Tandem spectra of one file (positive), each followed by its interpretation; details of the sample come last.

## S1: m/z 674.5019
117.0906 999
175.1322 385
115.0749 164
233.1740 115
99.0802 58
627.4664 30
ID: [M+NH4]+ of C33H68O12, probably PPG (11), CC(O)COC(C)COC(C)COC(C)COC(C)COC(C)COC(C)COC(C)COC(C)COC(C)COC(C)CO. (p = 0.71). Retention time: 9.2 min.
Possible structures for C33H68O12 [M+NH4]+ (probability): 71% PPG (11), CC(O)COC(C)COC(C)COC(C)COC(C)COC(C)COC(C)COC(C)COC(C)COC(C)COC(C)CO; 29% not listed
Assigned peaks: 99.0802 C6H11O+; 115.0749 C6H11O2+; 117.0906 C6H13O2+; 175.1322 C9H19O3+; 233.1740 C12H25O4+

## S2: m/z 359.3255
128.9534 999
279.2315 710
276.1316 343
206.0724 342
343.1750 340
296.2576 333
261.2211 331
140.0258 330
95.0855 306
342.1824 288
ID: Fragments with one fitting formula: 95.0855 C7H11+. Retention time: 9.3 min.

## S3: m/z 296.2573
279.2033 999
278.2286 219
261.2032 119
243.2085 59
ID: Ion formula C18H34NO2+; adduct and structure open. This scan alone may not settle the call. Much of the strong signal is not assigned to this ion. Retention time: 9.3 min.

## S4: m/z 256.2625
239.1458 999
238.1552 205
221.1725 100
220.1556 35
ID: Best ion formula, uncertain: C16H34NO+. Much of the strong signal is not assigned to this ion. Retention time: 9.3 min.

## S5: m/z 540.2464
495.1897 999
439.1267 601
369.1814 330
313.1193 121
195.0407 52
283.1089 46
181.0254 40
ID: Tentative formulas, best first: C23H44NO9P2+ (95% of fragment height). If C23H44NO9P2+: fragments: 495.1897 C21H37O9P2+, 439.1267 C17H29O9P2+, 369.1814 C19H30O5P+, 313.1193 C15H22O5P+, 283.1089 C14H20O4P+, 195.0407 C6H12O5P+. Precursor loses C2H7N to 495.1897. Retention time: 9.3 min.

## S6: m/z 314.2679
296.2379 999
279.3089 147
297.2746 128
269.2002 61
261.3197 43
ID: Best ion formula, uncertain: C18H36NO3+. This scan alone may not settle the call. Much of the strong signal is not assigned to this ion. Retention time: 9.5 min.

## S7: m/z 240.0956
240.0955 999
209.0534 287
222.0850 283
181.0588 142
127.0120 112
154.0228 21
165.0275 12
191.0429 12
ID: Precursor loses H2O to 222.0850, CH5N to 209.0534. Retention time: 9.6 min.

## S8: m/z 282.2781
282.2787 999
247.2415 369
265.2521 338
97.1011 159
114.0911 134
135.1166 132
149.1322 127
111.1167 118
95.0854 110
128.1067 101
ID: A weak lead: FA 18:1 amide, C18H35NO, [M+H]+. (p = 0.53). Retention time: 10.0 min.
Assigned peaks: 95.0854 C7H11+; 97.1011 C7H13+; 111.1167 C8H15+; 114.0911 C6H12NO+; 128.1067 C7H14NO+; 135.1166 C10H15+; 149.1322 C11H17+; 247.2415 C18H31+ loss of H2O + NH3; 265.2521 C18H33O+ loss of NH3; 282.2787 precursor

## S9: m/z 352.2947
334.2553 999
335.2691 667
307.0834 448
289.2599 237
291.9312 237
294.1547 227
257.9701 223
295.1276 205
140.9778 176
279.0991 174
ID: Precursor loses NH3 to 335.2691. Retention time: 10.0 min.

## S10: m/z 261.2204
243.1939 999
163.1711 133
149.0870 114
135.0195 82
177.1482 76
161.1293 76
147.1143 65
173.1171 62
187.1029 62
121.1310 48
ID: Ion formula C18H29O+; adduct and structure open. This scan alone may not settle the call. Much of the strong signal is not assigned to this ion. Retention time: 10.1 min.

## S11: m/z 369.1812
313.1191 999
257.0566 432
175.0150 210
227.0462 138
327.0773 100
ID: Tentative formulas, best first: C19H30O5P+ (87% of fragment height); C24H26NaO2+ (87% of fragment height). Top candidate: [M+H]+ of C19H29O5P. If C19H30O5P+: peaks explained: 313.1191 C15H22O5P+, 257.0566 C11H14O5P+, 227.0462 C10H12O4P+, 175.0150 C6H8O4P+. Precursor loses C4H8 to 313.1191. Retention time: 10.1 min.

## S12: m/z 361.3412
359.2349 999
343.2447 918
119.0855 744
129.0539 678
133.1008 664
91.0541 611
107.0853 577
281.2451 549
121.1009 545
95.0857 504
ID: Fragments with one fitting formula: 133.1008 C10H13+, 121.1009 C9H13+, 119.0855 C9H11+, 107.0853 C8H11+, 95.0857 C7H11+, 91.0541 C7H7+. Retention time: 10.1 min.

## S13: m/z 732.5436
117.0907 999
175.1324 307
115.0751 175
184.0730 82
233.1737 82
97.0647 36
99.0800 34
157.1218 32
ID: [M+NH4]+ of C36H74O13, probably PPG (12), CC(O)COC(C)COC(C)COC(C)COC(C)COC(C)COC(C)COC(C)COC(C)COC(C)COC(C)COC(C)CO. (p = 0.88). Retention time: 10.3 min.
Possible structures for C36H74O13 [M+NH4]+ (probability): 88% PPG (12), CC(O)COC(C)COC(C)COC(C)COC(C)COC(C)COC(C)COC(C)COC(C)COC(C)COC(C)COC(C)CO; 12% not listed
Assigned peaks: 115.0751 C6H11O2+; 117.0907 C6H13O2+; 175.1324 C9H19O3+; 233.1737 C12H25O4+

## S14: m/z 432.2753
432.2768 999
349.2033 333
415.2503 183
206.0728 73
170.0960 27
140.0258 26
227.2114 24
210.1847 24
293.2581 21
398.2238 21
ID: Tentative formulas, best first: C25H39ClN3O+ (84% of fragment height). Top candidate: [M+H]+ of C25H38ClN3O. If C25H39ClN3O+: peaks explained: 415.2503 C25H36ClN2O+, 349.2033 C20H30ClN2O+, 293.2581 C18H33N2O+, 227.2114 C13H27N2O+, 210.1847 C13H24NO+, 206.0728 C12H13ClN+, 170.0960 C12H12N+, 140.0258 C7H7ClN+. Precursor loses NH3 to 415.2503. Retention time: 10.3 min.

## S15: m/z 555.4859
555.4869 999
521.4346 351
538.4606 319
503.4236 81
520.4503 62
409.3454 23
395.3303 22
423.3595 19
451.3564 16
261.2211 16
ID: Best ion formula, uncertain: C36H63N2O2+. This scan alone may not settle the call. Retention time: 10.3 min.

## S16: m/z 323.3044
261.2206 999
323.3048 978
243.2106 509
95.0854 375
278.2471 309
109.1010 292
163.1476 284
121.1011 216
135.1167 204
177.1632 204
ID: Best ion formula, uncertain: C20H39N2O+. This ion alone may not settle the call. (p = 0.54). Retention time: 10.5 min.
Assigned peaks: 95.0854 C7H11+; 109.1010 C8H13+; 121.1011 C9H13+; 135.1167 C10H15+; 163.1476 C12H19+; 177.1632 C13H21+; 278.2471 C18H32NO+ loss of C2H7N; 323.3048 precursor

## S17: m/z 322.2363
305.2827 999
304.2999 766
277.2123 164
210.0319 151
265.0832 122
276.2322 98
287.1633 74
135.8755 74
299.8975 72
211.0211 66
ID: Best ion formula, uncertain: C19H32NO3+. Much of the strong signal is not assigned to this ion. Retention time: 10.5 min.

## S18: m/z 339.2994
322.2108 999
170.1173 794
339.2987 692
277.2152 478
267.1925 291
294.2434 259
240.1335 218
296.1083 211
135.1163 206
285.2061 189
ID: Best ion formula, uncertain: C20H39N2O2+. This scan alone may not settle the call. Retention time: 10.6 min.

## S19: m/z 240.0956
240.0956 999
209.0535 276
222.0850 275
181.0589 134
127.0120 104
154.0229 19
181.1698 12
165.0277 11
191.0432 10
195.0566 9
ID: Best ion formula, uncertain: C13H17ClNO+. What was isolated is the M+2 isotope of that ion. Retention time: 10.6 min.

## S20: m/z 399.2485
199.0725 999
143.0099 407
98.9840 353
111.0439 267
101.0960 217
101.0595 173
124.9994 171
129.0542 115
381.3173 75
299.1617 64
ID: [M+H]+ of C18H39O7P; probably Tri(butoxyethyl)phosphate, CCCCOCCOP(=O)(OCCOCCCC)OCCOCCCC or a near isomer. (p = 0.76). Retention time: 10.8 min.
Possible structures for C18H39O7P [M+H]+ (probability): 38% Tri(butoxyethyl)phosphate, CCCCOCCOP(=O)(OCCOCCCC)OCCOCCCC; 62% not listed
Assigned peaks: 98.9840 H4O4P+; 101.0595 C5H9O2+; 101.0960 C6H13O+; 111.0439 C6H7O2+; 124.9994 C2H6O4P+; 129.0542 C6H9O3+; 143.0099 C2H8O5P+; 199.0725 C6H16O5P+; 299.1617 C12H28O6P+

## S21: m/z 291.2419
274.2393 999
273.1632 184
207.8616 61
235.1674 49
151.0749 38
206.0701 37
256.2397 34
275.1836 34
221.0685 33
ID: Ion formula C18H31N2O+; adduct and structure open. This scan alone may not settle the call. (p = 0.92). Retention time: 10.9 min.
Assigned peaks: 274.2393 C18H30N2+•

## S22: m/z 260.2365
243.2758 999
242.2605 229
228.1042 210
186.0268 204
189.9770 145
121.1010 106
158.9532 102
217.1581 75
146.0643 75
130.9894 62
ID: Best ion formula, uncertain: C18H30N+. This scan alone may not settle the call. Much of the strong signal is not assigned to this ion. Retention time: 10.9 min.

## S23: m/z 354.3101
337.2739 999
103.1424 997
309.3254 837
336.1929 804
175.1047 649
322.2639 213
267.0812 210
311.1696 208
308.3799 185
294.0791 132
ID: Best ion formula, uncertain: C20H40N3O2+. This scan alone may not settle the call. Much of the strong signal is not assigned to this ion. Retention time: 11.0 min.

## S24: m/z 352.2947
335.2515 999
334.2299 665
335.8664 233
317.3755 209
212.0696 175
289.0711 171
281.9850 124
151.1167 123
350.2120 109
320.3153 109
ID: Best ion formula, uncertain: C20H38N3O2+. This scan alone may not settle the call. Much of the strong signal is not assigned to this ion. Retention time: 11.0 min.

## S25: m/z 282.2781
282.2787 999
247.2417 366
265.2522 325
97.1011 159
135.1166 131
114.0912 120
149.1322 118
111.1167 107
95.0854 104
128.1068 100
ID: A weak lead: FA 18:1 amide, C18H35NO, [M+H]+. (p = 0.50). Retention time: 11.0 min.
Assigned peaks: 95.0854 C7H11+; 97.1011 C7H13+; 111.1167 C8H15+; 114.0912 C6H12NO+; 128.1068 C7H14NO+; 135.1166 C10H15+; 149.1322 C11H17+; 247.2417 C18H31+ loss of H2O + NH3; 265.2522 C18H33O+ loss of NH3; 282.2787 precursor

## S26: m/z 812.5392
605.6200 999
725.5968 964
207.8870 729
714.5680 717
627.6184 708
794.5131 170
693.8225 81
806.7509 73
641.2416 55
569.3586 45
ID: Best ion formula, uncertain: C44H79NO10P+. This scan alone may not settle the call. Much of the strong signal is not assigned to this ion. Retention time: 11.1 min.

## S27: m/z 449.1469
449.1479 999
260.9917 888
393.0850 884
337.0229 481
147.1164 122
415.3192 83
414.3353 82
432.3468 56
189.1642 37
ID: Tentative formulas, best first: C20H25N4O6S+ (67% of fragment height). Precursor loses C4H8 to 393.0850. Fragments with one fitting formula: 147.1164 C11H15+. Retention time: 11.1 min.

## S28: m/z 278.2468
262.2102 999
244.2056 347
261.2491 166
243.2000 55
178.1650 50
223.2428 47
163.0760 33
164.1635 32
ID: Best ion formula, uncertain: C18H32NO+. Much of the strong signal is not assigned to this ion. Retention time: 11.2 min.

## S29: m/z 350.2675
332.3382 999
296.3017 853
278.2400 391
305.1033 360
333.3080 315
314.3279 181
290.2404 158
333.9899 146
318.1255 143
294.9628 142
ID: Best ion formula, uncertain: C21H36NO3+. Much of the strong signal is not assigned to this ion. Retention time: 11.3 min.

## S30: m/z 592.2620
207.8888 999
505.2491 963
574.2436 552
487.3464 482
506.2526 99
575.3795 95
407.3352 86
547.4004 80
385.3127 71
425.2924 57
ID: Ion formula C28H44NNaO9P+; adduct and structure open. This scan alone may not settle the call. Retention time: 11.3 min.

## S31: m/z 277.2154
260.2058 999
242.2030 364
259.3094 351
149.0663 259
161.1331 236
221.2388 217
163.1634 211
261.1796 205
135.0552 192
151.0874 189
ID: Best ion formula, uncertain: C18H29O2+. This scan alone may not settle the call. Much of the strong signal is not assigned to this ion. Retention time: 11.5 min.

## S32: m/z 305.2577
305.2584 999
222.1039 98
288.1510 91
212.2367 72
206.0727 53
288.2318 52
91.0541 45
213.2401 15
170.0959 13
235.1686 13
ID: Ion formula C19H33N2O+; adduct and structure open. This scan alone may not settle the call. Retention time: 11.5 min.

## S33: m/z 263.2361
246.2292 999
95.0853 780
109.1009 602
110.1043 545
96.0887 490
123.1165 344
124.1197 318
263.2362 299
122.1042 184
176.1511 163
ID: Ion formula C18H31O+; adduct and structure open. Much of the strong signal is not assigned to this ion. Retention time: 11.5 min.

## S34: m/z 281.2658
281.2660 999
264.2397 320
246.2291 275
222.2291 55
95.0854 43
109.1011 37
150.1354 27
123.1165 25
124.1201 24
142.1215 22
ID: Ion formula C18H34NO+; adduct and structure open. What was isolated is the M+1 isotope of that ion. Retention time: 11.6 min.

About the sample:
Organism: Mus musculus
Mass spectrometer: LTQ Orbitrap Velos
Study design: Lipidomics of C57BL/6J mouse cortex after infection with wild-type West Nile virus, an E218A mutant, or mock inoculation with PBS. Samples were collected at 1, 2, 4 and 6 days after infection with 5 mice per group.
This injection: time: 2 days; method: LC-MS/MS lipidomics, positive mode, C18 150 mm; treatment: mock (PBS); strain: C57BL/6J; material: brain cortex; extract: MPLEx chloroform/methanol, lipid phase
Project: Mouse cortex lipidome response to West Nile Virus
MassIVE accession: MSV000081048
